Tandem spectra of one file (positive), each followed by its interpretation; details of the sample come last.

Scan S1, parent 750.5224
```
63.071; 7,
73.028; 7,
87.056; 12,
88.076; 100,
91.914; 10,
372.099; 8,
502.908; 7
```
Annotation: Small ions: 88.076 C4H10NO+, 87.056 C3H7N2O+, 73.028 C3H5O2+. No formula scored well. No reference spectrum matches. RT = 636 s

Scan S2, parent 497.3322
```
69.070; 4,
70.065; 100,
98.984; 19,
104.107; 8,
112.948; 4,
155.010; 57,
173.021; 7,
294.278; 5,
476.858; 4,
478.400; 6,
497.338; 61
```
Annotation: Small ions: 104.107 C5H14NO+, 70.065 C4H8N+. Commonly read as 70.065 (proline immonium), though other structures fit. No formula scored well. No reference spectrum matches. RT = 451 s

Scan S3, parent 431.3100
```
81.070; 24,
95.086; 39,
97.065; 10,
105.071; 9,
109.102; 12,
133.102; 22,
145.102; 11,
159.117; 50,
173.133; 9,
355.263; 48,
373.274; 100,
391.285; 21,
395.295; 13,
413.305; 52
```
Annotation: Small ions: 173.133 C13H17+, 159.117 C12H15+, 145.102 C11H13+, 133.102 C10H13+, 109.102 C8H13+, 105.071 C8H9+, 97.065 C6H9O+, 95.086 C7H11+, 81.070 C6H9+. No formula scored well. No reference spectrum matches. RT = 314 s

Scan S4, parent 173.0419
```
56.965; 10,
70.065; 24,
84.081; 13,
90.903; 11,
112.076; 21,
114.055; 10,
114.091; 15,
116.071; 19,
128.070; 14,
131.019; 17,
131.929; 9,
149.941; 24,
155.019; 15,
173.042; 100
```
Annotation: No formula scored well. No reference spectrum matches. RT = 18 s

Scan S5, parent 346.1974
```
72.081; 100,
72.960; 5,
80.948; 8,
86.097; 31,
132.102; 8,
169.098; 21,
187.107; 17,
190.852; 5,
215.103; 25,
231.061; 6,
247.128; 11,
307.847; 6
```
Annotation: [M+H]+ of C15H27N3O6; a weak lead is Val-Asp-Ile, CCC(C)C(NC(=O)C(CC(=O)O)NC(=O)C(N)C(C)C)C(=O)O or something close to it. Class: Polypeptides. Estimated probability 0.52. RT = 138 s.
Possible structures for C15H27N3O6 [M+H]+ (probability): 15% Val-Asp-Ile, CCC(C)C(NC(=O)C(CC(=O)O)NC(=O)C(N)C(C)C)C(=O)O; 6% Val-Asp-Leu, CC(C)CC(NC(=O)C(CC(=O)O)NC(=O)C(N)C(C)C)C(=O)O; 79% not listed
Fragment ions: 247.128 = C10H19N2O5+; 231.061 = C8H11N2O6+; 215.103 = C9H15N2O4+; 187.107 = C8H15N2O3+; 169.098 = C8H13N2O2+; 132.102 = C6H14NO2+; 86.097 = C5H12N+; 72.081 = C4H10N+

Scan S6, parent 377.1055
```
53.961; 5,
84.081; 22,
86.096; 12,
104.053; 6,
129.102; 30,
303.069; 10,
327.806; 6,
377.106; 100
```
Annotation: Small ions: 129.102 C6H13N2O+, 86.096 C5H12N+, 84.081 C5H10N+. Commonly read as 86.096 (leucine or isoleucine immonium), 84.081 (lysine or pipecolate immonium), though other structures fit. No formula scored well. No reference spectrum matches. RT = 30 s

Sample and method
Organism or sample type: Rattus norvegicus
MS platform: Q Exactive
Preparation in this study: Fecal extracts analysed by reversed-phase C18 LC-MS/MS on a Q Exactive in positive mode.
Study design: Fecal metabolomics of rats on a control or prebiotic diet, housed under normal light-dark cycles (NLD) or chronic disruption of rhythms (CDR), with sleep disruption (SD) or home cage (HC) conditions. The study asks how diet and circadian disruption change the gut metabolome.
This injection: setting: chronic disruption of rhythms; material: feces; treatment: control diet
Title: ONR Primary - Rat - fecal
